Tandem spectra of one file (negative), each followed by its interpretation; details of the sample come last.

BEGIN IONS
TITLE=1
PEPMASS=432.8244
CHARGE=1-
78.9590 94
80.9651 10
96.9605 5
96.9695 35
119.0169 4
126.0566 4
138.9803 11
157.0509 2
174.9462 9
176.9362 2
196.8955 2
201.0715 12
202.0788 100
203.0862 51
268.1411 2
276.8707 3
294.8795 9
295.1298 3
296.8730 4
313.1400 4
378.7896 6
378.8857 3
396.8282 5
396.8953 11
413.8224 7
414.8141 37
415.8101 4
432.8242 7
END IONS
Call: Likely inorganic or metal-containing ion. Eluted at 6.8 min. Collision energy 30.

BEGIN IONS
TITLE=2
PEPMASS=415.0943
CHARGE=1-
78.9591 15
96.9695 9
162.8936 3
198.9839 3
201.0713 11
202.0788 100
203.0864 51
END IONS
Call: Candidate ion formulas, none certain: C15H21N4O6P2- 0.36. Eluted at 6.8 min. Collision energy 30.

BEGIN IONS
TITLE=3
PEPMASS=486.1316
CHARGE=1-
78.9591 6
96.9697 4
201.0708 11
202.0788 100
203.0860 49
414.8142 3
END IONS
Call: Candidate ion formulas, none certain: C24H25NO8P- 0.42. Eluted at 6.8 min. Collision energy 30.

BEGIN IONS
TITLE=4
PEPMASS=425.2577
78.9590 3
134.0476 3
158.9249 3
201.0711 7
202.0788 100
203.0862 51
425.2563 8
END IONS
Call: Candidate ion formulas, none certain: C20H41O7S- 0.20; C22H38N2O4P- 0.10. The spectrum may be mixed. Eluted at 6.8 min. Collision energy 30.

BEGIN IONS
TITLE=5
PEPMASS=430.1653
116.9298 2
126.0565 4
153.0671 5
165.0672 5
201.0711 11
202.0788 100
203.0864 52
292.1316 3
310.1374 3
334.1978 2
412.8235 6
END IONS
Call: Candidate ion formulas, none certain: C18H28N3O7S- 0.33. The spectrum may be mixed. Eluted at 6.8 min. Collision energy 30.

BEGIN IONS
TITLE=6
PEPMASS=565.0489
78.9591 28 O3P-
96.9695 19 H2O4P-
128.0352 5 C5H6NO3-
143.0462 5 C5H7N2O3-
158.9258 5
160.0080 3
176.9361 4
196.0255 3
201.0709 10
202.0788 100
203.0861 53
209.0578 4
224.0689 4 C7H15NO5P-
225.0497 10
227.0673 8 C9H11N2O5-
234.9146 5
253.0474 20
256.9024 3
259.0395 4
271.0572 5 C10H11N2O7-
272.0886 6
294.8818 4
300.8569 4
303.0317 4
305.0469 4
306.0773 7
323.0270 11
412.8250 8
END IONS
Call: Ion formula probably C15H23N2O17P2-. The spectrum may be mixed. Eluted at 6.8 min. Collision energy 30.
Possible structures for C15H24N2O17P2 [M-H]- (probability): Uridine diphosphate glucose, O=c1nc(O)ccn1C1OC(COP(=O)(O)OP(=O)(O)OC2OC(CO)C(O)C(O)C2O)C(O)C1O 30% | not listed 70%

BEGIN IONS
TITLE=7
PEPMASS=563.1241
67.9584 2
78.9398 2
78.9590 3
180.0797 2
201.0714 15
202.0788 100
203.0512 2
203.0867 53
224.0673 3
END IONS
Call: Candidate ion formulas, none certain: C16H28N4O16P- 0.39. Eluted at 6.8 min. Collision energy 30.

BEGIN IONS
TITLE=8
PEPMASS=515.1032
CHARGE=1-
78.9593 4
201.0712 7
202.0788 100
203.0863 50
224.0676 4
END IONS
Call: Candidate ion formulas, none certain: C15H24N4O14P- 0.22. Eluted at 6.9 min. Collision energy 30.

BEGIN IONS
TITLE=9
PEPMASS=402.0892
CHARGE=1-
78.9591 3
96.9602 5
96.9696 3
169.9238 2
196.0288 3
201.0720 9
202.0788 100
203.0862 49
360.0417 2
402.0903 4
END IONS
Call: Candidate ion formulas, none certain: C15H21N3O6PS- 0.19. Eluted at 6.9 min. Collision energy 30.

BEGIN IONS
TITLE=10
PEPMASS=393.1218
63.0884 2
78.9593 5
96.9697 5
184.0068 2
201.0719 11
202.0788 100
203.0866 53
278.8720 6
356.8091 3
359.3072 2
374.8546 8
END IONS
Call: Candidate ion formulas, none certain: C18H22N2O6P- 0.13. The spectrum may be mixed. Eluted at 6.9 min. Collision energy 30.

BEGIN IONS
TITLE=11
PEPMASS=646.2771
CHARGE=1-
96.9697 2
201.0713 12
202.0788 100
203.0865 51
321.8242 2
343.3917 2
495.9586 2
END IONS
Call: Candidate ion formulas, none certain: C26H50NO13P2- 0.69; C33H45NO10P- 0.23. Top candidate: [M-H]- of C26H51NO13P2. Eluted at 6.9 min. Collision energy 30.

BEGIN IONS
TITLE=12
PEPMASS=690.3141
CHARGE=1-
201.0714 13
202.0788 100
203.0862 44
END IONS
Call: No annotation. Eluted at 6.9 min. Collision energy 30.

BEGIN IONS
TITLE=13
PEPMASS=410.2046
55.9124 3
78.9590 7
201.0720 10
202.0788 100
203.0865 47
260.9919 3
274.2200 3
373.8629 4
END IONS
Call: Unknown. Eluted at 7.0 min. Collision energy 30.

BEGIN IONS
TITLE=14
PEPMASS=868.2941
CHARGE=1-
96.9698 5
191.9565 3
201.0723 12
202.0788 100
202.1017 6
203.0862 57
221.0688 4
252.2754 4
265.0421 4 C5H13O12-
406.2949 4 C24H40NO4-
499.5121 4
545.1729 11 C20H33O17-
END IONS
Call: Ion formula probably C32H54NO26-. A better scan would help confirm this. Eluted at 7.0 min. Collision energy 30.
Possible structures for C32H55NO26 [M-H]- (probability): alpha-Gal-(1->3)-Gal-(1->4)-GlcNAc-(1->3)-Gal-(1->4)-Glc, CC(=O)NC1C(OC2C(O)C(CO)OC(OC3C(CO)OC(O)C(O)C3O)C2O)OC(CO)C(OC2OC(CO)C(O)C(OC3OC(CO)C(O)C(O)C3O)C2O)C1O 13% | CC(=O)NC1C(OC2C(O)C(CO)OC(OC3C(CO)OC(O)C(O)C3O)C2O)OC(CO)C(OC2OC(CO)C(OC3OC(CO)C(O)C(O)C3O)C(O)C2O)C1O 3% | not listed 84%

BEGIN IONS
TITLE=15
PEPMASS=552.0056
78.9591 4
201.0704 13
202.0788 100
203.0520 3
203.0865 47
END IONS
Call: Candidate ion formulas, none certain: C16H16N3O15P2- 0.51. Top candidate: [M-H]- of C16H17N3O15P2. The spectrum may be mixed. Eluted at 7.0 min. Collision energy 30.

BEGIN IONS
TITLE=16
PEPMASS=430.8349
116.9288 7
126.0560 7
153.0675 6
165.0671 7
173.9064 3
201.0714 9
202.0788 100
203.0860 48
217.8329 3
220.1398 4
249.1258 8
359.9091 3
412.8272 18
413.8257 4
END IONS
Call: Not annotated. The spectrum may be mixed. Eluted at 7.0 min. Collision energy 30.

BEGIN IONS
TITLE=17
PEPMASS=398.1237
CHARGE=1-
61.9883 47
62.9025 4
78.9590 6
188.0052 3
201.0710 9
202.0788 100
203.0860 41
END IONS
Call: Candidate ion formulas, none certain: C21H20NO7- 0.79. The spectrum may be mixed. Eluted at 7.1 min. Collision energy 30.

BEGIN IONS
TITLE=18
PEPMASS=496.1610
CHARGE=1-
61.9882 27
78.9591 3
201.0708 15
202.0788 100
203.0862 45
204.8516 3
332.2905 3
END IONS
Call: Candidate ion formulas, none certain: C26H26NO9- 0.89. Eluted at 7.1 min. Collision energy 30.

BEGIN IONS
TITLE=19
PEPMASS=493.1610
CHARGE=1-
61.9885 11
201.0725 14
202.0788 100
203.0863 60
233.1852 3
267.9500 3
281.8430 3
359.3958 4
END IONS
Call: Candidate ion formulas, none certain: C26H25N2O8- 0.63. Eluted at 7.1 min. Collision energy 30.

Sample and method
Instrument: Thermo Orbitrap Exploris 120
Run type: pooled QC
Sample: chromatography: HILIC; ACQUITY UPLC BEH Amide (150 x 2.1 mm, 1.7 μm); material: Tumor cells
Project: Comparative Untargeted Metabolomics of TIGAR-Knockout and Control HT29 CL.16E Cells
